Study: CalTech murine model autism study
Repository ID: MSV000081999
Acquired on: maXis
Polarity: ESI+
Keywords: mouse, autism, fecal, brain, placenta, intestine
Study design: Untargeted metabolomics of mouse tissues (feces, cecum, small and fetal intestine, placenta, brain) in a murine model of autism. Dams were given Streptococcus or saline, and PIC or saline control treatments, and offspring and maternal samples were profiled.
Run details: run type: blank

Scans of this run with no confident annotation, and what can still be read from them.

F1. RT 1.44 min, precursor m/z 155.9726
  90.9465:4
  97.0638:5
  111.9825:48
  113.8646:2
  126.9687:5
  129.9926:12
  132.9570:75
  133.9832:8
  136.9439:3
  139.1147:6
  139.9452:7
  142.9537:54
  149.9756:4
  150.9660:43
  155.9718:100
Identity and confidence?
Reads as inorganic or metal-containing ion. Estimated probability 0.80.

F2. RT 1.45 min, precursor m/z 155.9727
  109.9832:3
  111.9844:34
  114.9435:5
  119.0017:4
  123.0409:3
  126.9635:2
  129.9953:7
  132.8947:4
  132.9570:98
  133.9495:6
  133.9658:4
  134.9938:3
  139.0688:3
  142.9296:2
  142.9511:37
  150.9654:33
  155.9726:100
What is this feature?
Reads as inorganic or metal-containing ion. Estimated probability 0.80.

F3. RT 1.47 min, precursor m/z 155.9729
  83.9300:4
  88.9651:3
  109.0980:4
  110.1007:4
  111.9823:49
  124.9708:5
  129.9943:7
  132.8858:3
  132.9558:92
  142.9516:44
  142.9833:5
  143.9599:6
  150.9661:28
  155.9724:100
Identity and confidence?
Reads as inorganic or metal-containing ion. Estimated probability 0.80.

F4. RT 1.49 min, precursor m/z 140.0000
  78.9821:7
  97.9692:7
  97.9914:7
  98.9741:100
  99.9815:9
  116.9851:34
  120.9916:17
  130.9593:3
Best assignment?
Reads as inorganic or metal-containing ion. Estimated probability 0.80.

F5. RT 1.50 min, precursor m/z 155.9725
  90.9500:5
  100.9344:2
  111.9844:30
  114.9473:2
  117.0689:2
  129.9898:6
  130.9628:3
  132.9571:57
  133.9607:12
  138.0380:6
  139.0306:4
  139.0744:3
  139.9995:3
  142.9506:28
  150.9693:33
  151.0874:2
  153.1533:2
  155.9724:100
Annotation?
Reads as inorganic or metal-containing ion. Estimated probability 0.80.

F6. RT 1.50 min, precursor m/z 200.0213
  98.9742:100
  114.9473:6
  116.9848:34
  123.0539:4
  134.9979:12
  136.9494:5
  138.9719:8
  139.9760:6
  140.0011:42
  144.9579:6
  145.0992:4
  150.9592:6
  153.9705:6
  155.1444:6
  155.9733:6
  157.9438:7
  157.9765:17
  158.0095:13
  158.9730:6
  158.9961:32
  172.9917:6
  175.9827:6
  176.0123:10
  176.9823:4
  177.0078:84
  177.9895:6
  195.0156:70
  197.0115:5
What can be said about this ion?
Likely calcium adduct ion: CaC6H10NO4+. Estimated probability 0.97.

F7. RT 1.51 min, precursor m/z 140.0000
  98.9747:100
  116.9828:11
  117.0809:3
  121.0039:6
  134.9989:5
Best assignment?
Reads as inorganic or metal-containing ion. This scan alone may not settle the call. Estimated probability 0.62.

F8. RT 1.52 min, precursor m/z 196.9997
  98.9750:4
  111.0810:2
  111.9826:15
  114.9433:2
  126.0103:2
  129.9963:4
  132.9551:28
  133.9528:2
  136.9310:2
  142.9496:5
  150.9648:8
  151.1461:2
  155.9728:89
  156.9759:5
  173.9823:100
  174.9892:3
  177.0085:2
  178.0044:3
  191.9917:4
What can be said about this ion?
Reads as inorganic or metal-containing ion. Estimated probability 0.80.

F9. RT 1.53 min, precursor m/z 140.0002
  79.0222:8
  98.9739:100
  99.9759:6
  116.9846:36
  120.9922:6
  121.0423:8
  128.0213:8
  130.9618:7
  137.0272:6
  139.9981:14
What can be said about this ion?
Reads as inorganic or metal-containing ion. Estimated probability 0.80.

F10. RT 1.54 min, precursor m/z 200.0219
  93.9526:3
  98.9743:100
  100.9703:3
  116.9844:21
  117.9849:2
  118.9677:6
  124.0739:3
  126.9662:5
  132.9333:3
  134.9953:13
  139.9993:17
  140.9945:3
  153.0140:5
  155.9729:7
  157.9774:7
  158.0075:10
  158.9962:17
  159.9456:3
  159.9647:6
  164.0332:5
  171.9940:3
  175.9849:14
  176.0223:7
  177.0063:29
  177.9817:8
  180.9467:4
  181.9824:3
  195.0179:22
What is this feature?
Likely calcium adduct ion: CaC6H10NO4+. Estimated probability 0.97.

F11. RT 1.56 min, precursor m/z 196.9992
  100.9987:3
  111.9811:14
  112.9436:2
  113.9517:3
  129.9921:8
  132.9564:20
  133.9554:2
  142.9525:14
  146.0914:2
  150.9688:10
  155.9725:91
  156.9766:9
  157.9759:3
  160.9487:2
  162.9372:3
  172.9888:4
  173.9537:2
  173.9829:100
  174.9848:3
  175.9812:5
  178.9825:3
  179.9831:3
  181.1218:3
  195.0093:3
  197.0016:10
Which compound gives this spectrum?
Reads as inorganic or metal-containing ion. Estimated probability 0.80.

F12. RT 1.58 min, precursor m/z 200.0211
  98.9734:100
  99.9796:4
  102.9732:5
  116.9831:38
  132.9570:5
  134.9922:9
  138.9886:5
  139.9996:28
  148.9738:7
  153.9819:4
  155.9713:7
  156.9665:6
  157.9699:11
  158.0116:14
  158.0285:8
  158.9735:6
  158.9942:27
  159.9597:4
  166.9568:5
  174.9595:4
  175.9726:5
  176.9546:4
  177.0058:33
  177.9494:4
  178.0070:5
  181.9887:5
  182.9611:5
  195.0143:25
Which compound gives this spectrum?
Likely calcium adduct ion: CaC6H10NO4+. Estimated probability 0.96.

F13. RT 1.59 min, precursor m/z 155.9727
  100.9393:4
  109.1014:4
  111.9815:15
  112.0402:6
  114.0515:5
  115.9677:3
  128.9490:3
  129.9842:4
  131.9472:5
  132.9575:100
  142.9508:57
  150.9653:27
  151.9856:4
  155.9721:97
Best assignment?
Reads as inorganic or metal-containing ion. Estimated probability 0.80.

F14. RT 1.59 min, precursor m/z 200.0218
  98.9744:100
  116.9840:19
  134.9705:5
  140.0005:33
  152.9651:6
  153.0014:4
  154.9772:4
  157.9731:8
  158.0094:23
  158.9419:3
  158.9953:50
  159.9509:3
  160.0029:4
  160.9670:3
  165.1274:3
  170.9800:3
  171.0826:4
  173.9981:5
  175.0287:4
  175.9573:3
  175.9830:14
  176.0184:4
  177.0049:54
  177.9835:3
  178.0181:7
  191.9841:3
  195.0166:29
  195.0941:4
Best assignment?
Likely calcium adduct ion: CaC6H10NO4+. Estimated probability 0.97.

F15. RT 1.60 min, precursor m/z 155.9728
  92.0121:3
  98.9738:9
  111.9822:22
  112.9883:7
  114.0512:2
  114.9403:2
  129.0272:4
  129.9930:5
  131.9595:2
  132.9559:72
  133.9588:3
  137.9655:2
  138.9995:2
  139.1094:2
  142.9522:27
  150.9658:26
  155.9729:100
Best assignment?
Reads as inorganic or metal-containing ion. Estimated probability 0.80.

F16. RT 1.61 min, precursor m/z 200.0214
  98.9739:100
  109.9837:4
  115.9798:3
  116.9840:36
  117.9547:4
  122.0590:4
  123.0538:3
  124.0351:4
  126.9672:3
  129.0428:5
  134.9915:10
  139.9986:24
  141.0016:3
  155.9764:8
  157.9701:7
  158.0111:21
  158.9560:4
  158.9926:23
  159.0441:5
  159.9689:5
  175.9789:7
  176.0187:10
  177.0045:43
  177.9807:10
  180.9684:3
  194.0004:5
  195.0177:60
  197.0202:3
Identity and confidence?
Likely calcium adduct ion: CaC6H10NO4+. Estimated probability 0.97.

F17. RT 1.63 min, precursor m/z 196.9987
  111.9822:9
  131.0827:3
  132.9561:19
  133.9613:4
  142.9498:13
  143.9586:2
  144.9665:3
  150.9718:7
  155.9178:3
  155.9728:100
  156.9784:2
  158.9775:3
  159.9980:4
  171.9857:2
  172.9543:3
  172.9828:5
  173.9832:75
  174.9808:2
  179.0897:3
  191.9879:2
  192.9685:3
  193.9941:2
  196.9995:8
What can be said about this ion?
Reads as inorganic or metal-containing ion. Estimated probability 0.80.

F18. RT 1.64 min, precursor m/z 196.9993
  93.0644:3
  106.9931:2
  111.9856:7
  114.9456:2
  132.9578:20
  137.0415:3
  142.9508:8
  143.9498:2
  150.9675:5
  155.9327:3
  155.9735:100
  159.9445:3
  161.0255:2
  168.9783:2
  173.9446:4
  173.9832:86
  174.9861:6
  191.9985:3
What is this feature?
Reads as inorganic or metal-containing ion. Estimated probability 0.80.

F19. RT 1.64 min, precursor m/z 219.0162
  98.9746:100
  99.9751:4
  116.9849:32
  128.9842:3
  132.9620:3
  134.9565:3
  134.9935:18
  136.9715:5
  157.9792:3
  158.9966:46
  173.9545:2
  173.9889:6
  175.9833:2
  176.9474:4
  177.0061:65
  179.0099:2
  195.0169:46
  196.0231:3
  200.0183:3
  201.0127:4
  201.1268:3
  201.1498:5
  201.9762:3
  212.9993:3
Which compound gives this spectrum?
Reads as metal adduct ion. Estimated probability 0.79.
